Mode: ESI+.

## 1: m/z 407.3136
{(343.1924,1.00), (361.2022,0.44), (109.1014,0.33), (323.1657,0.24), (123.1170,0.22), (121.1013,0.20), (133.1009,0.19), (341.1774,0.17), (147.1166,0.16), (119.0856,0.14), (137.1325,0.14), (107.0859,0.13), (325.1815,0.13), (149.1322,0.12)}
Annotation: By mass alone: 149.1322 C11H17+, 147.1166 C11H15+, 137.1325 C10H17+, 133.1009 C10H13+, 123.1170 C9H15+, 119.0856 C9H11+, 109.1014 C8H13+, 107.0859 C8H11+. Retention time: 7.2 min.

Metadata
The study covers: Homo sapiens, Felis catus
Instrument: qExactive
Extract: 70% methanol swab extract
Method: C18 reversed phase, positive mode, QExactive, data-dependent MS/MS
Data set: Fermentation Festival Samples GNPS
Accession: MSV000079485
